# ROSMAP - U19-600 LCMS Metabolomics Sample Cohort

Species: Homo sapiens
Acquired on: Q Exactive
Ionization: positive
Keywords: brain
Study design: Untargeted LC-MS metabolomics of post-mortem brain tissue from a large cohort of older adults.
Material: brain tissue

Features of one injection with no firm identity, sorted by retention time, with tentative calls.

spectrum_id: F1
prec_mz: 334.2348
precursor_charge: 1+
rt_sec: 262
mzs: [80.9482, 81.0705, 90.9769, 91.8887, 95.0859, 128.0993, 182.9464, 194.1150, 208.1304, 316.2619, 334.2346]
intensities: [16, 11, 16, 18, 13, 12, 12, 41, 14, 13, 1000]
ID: Ion formula probably C18H33NNaO3+. This scan alone may not settle the call.

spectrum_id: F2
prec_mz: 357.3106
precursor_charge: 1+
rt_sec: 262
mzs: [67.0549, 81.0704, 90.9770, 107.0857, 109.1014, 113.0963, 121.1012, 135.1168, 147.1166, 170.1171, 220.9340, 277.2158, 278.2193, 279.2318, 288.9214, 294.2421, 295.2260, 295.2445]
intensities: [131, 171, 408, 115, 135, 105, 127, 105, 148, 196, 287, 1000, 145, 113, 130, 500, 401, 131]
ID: Ion formula probably C20H41N2O3+. Another ion of the same compound would help confirm this. Much of the strong signal is not assigned to this ion.

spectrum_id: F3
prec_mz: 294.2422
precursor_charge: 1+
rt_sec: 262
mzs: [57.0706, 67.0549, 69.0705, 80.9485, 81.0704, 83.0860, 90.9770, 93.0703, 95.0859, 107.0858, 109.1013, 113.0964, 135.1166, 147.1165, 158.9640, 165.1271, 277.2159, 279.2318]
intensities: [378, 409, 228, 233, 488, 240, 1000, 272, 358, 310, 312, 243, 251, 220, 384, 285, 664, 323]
assignment: ["C4H9+", "C5H7+", "C5H9+", null, "C6H9+", "C6H11+", null, "C7H9+", "C7H11+", "C8H11+", "C8H13+", "C7H13O+", "C10H15+", "C11H15+", null, "C11H17O+", "C18H29O2+ (loss of NH3)", null]
ID: Ion formula probably C18H32NO2+. Confidence 0.85.

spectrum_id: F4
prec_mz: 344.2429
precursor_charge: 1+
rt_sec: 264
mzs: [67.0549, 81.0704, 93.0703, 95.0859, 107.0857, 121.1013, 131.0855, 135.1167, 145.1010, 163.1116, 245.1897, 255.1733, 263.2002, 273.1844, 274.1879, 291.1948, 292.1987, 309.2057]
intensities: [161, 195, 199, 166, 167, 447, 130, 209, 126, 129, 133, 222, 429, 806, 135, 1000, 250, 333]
assignment: ["C5H7+", "C6H9+", "C7H9+", "C7H11+", "C8H11+", "C9H13+", "C10H11+", "C10H15+", "C11H13+", "C11H15O+", "C17H25O+ (loss of CH9NO4)", null, "C17H27O2+ (loss of CH7NO3)", "C18H25O2+ (loss of H9NO3)", null, null, null, "C18H29O4+ (loss of H2O + NH3)"]
ID: C18H34NO5+; most likely C18H30O5 as [M+NH4]+. No structure assigned. Confidence 0.98.

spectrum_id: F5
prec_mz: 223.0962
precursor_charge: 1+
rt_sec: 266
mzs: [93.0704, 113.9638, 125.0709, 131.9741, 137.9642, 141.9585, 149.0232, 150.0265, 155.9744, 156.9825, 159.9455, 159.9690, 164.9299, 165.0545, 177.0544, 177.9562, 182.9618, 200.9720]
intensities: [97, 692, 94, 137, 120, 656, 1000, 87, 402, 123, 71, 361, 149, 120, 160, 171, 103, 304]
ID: Diethyl phthalate, CCOC(=O)c1ccccc1C(=O)OCC; C12H14O4, [M+H]+. No standard was run. Much of the strong signal is not assigned to this ion.

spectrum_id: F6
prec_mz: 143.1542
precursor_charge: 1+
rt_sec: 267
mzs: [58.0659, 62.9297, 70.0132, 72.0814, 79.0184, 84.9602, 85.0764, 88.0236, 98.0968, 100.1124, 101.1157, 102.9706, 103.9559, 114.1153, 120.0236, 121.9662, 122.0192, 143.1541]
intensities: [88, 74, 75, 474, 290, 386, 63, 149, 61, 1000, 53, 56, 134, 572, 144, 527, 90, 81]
assignment: ["C3H8N+ (loss of C5H11N)", null, null, "C4H10N+ (loss of C4H9N)", null, null, "C4H9N2+ (loss of C4H10)", null, "C6H12N+ (loss of C2H7N)", "C6H14N+ (loss of C2H5N)", null, null, null, null, null, null, null, "C8H19N2+ (precursor)"]
ID: C8H19N2+; most likely C8H18N2 as [M+H]+. No structure assigned. Confidence 0.81.

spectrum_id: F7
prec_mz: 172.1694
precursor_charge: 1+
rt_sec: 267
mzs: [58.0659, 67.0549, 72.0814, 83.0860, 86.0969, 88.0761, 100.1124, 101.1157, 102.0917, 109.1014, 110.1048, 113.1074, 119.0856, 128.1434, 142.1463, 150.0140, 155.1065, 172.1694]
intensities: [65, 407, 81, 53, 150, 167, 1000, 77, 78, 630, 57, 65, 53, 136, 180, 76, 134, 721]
assignment: ["C3H8N+", "C5H7+", "C4H10N+", "C6H11+ (loss of C4H11NO)", "C5H12N+ (loss of C5H10O)", "C4H10NO+ (loss of C6H12)", "C6H14N+ (loss of C4H8O)", null, "C5H12NO+ (loss of C5H10)", "C8H13+ (loss of C2H9NO)", null, null, null, "C8H18N+ (loss of C2H4O)", null, null, null, "C10H22NO+ (precursor)"]
ID: C10H22NO+; most likely C10H21NO as [M+H]+. No structure assigned. Confidence 0.81.

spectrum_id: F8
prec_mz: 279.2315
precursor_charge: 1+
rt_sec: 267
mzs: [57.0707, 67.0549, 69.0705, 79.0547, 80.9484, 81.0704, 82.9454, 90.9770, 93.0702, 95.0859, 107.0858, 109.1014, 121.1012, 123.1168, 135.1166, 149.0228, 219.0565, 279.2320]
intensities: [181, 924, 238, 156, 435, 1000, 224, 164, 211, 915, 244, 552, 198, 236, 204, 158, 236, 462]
assignment: ["C4H9+", "C5H7+", "C5H9+", "C6H7+", null, "C6H9+", null, null, "C7H9+", "C7H11+", "C8H11+", "C8H13+", "C9H13+", "C9H15+", "C10H15+", null, null, "C18H31O2+ (precursor)"]
ID: A weak lead: FA 18:2;O, C18H32O3, [M+H-H2O]+. Confidence 0.54.

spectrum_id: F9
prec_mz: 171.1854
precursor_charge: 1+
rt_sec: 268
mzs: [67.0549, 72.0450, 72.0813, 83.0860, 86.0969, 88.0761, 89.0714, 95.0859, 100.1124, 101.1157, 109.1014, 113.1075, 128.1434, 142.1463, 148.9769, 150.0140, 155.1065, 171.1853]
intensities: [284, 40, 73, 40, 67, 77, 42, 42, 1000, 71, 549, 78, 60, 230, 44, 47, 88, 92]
assignment: ["C5H7+", null, "C4H10N+ (loss of C6H13N)", "C6H11+ (loss of C4H12N2)", "C5H12N+ (loss of C5H11N)", null, null, null, "C6H14N+ (loss of C4H9N)", null, null, "C6H13N2+ (loss of C4H10)", "C8H18N+ (loss of C2H5N)", null, null, null, null, "C10H23N2+ (precursor)"]
ID: C10H23N2+; most likely C10H22N2 as [M+H]+. No structure assigned. Confidence 0.84.

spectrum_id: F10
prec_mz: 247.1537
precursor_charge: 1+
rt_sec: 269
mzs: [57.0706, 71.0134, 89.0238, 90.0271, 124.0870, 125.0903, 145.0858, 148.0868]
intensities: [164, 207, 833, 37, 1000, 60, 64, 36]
assignment: ["C4H9+", "C3H3O2+", "C3H5O3+", null, null, null, "C7H13O3+", null]
ID: Ion formula C12H23O5+; adduct and structure open. Confidence 0.99.

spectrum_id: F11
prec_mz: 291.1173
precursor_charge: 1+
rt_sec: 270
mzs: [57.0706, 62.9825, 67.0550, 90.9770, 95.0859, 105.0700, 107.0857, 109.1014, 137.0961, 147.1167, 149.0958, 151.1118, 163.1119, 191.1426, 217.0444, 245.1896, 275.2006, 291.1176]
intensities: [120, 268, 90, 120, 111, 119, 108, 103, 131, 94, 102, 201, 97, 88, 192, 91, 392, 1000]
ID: Small ions: 163.1119 C11H15O+, 151.1118 C10H15O+, 149.0958 C10H13O+, 147.1167 C11H15+, 137.0961 C9H13O+, 109.1014 C8H13+, 107.0857 C8H11+, 105.0700 C8H9+, 95.0859 C7H11+. No confident formula. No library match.

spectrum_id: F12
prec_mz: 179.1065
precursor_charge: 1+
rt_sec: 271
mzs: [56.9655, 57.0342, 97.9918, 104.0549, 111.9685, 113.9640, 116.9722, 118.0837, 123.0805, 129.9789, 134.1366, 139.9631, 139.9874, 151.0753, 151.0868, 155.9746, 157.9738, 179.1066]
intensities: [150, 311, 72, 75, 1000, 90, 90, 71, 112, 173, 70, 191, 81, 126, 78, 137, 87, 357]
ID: Ion formula C11H15O2+; adduct and structure open. This scan alone may not settle the call. Much of the strong signal is not assigned to this ion.

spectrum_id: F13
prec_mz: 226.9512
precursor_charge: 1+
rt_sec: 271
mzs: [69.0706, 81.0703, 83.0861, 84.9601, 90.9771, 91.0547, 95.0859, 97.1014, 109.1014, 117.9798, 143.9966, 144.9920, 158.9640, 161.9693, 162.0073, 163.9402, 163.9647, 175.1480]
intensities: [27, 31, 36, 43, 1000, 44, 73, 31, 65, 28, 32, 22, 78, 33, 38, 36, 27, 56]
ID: Likely salt cluster ion: C3H3O6Na4+. Confidence 0.97.

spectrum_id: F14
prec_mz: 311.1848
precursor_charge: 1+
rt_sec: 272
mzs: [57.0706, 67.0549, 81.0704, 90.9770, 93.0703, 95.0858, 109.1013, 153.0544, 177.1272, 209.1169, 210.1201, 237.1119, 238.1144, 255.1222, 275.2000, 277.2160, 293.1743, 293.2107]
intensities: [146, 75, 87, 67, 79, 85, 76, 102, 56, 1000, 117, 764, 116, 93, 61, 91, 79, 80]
assignment: ["C4H9+", "C5H7+", "C6H9+", null, "C7H9+", "C7H11+", "C8H13+", "C8H9O3+", "C12H17O+", "C12H17O3+", null, "C13H17O4+ (loss of C4H10O)", null, "C13H19O5+ (loss of C4H8)", null, null, "C17H25O4+ (loss of H2O)", null]
ID: C17H27O5+; most likely C17H26O5 as [M+H]+. No structure assigned. Confidence 0.86.

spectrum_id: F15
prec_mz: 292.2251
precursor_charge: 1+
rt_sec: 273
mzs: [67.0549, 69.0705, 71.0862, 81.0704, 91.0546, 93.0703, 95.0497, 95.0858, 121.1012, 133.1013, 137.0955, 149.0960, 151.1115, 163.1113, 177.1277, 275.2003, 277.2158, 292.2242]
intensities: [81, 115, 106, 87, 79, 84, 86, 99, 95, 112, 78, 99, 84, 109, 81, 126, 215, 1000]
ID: Mass differences fit NH3 to 275.2003. Small ions: 149.0960 C10H13O+, 95.0858 C7H11+, 91.0546 C7H7+, 81.0704 C6H9+. No confident formula. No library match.

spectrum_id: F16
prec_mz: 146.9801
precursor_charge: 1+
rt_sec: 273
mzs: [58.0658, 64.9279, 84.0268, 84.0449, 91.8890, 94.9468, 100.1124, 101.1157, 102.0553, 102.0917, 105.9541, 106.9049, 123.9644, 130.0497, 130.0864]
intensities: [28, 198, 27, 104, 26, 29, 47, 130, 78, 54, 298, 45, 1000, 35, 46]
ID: Reads as inorganic or metal-containing ion. Confidence 0.80.

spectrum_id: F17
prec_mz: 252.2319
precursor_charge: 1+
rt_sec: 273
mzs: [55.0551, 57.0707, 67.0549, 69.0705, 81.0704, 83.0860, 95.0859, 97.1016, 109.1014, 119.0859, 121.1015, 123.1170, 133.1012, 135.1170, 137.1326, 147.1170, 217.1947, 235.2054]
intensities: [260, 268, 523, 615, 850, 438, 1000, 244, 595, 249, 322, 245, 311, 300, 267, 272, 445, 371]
assignment: ["C4H7+", "C4H9+", "C5H7+", "C5H9+", "C6H9+", "C6H11+", "C7H11+", "C7H13+", "C8H13+", "C9H11+", "C9H13+", "C9H15+", "C10H13+", "C10H15+", "C10H17+", null, "C16H25+ (loss of H2O + NH3)", "C16H27O+ (loss of NH3)"]
ID: A weak lead: FA 16:2 amide, C16H29NO, [M+H]+. Confidence 0.53.

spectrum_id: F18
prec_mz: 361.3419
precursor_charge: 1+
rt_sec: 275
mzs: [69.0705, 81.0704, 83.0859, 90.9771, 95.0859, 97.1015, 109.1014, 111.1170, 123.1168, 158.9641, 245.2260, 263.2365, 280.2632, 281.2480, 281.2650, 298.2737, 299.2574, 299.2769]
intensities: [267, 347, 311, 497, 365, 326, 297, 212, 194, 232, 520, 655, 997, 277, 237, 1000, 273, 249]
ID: Small ions: 123.1168 C9H15+, 111.1170 C8H15+, 109.1014 C8H13+, 97.1015 C7H13+, 95.0859 C7H11+, 83.0859 C6H11+, 81.0704 C6H9+. No confident formula. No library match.

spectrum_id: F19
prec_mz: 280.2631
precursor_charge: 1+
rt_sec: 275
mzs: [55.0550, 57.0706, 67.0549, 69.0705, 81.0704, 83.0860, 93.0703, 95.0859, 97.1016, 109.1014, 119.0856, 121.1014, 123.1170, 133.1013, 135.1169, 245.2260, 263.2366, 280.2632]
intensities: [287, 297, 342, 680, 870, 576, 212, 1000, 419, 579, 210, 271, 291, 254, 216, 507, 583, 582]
assignment: ["C4H7+", "C4H9+", "C5H7+", "C5H9+", "C6H9+", "C6H11+", "C7H9+", "C7H11+", "C7H13+", "C8H13+", "C9H11+", "C9H13+", "C9H15+", "C10H13+", "C10H15+", "C18H29+ (loss of H2O + NH3)", "C18H31O+ (loss of NH3)", "C18H34NO+ (precursor)"]
ID: A weak lead: FA 18:2 amide, C18H33NO, [M+H]+. Confidence 0.66.

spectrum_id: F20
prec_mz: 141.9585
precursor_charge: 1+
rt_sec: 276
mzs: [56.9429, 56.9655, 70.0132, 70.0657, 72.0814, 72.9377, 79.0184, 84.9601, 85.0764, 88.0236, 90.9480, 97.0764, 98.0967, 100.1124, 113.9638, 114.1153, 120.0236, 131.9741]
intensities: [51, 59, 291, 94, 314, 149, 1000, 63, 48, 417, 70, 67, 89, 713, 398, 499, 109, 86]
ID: Likely iron adduct ion: FeC3H4NO2+. This scan alone may not settle the call. Confidence 0.95.

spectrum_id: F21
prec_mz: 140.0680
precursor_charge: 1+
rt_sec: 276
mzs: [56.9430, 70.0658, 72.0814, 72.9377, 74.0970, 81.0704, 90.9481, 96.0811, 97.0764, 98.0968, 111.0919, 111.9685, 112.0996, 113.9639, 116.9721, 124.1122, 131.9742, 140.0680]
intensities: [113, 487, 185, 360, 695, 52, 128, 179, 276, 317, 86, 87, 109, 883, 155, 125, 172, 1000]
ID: No confident formula. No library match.

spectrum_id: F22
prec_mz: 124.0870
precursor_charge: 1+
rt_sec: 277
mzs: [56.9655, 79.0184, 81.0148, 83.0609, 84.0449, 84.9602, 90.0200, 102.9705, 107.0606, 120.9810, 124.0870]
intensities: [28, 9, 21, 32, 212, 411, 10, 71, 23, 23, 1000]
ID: Ion formula probably C6H10N3+. This scan alone may not settle the call.

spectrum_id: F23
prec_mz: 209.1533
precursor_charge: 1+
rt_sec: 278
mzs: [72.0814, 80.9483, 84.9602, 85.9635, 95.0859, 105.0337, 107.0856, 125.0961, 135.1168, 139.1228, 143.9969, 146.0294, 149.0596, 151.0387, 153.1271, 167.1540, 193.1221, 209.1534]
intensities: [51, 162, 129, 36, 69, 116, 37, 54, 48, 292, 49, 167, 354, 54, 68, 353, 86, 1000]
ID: Ion formula probably C13H21O2+. This scan alone may not settle the call. Much of the strong signal is not assigned to this ion.

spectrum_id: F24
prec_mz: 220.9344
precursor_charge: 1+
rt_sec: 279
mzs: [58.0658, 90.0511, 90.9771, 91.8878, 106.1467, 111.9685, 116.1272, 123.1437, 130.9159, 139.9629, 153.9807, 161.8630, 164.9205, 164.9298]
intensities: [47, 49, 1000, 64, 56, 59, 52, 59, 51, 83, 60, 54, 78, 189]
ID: Reads as inorganic or metal-containing ion. Confidence 0.80.

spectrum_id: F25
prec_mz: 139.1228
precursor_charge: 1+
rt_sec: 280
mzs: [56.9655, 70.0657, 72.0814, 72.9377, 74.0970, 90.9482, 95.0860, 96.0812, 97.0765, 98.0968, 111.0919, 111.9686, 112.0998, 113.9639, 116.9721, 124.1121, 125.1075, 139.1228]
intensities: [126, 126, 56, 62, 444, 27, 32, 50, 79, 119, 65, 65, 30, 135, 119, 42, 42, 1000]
assignment: [null, "C4H8N+ (loss of C4H7N)", "C4H10N+ (loss of C4H5N)", null, "C4H12N+ (loss of C4H3N)", null, "C7H11+ (loss of CH4N2)", "C6H10N+ (loss of C2H5N)", "C5H9N2+ (loss of C3H6)", "C6H12N+ (loss of C2H3N)", "C6H11N2+ (loss of C2H4)", null, null, null, null, null, "C7H13N2+ (loss of CH2)", "C8H15N2+ (precursor)"]
ID: Ion formula probably C8H15N2+. This spectrum alone may not be enough to confirm it. Confidence 0.73.
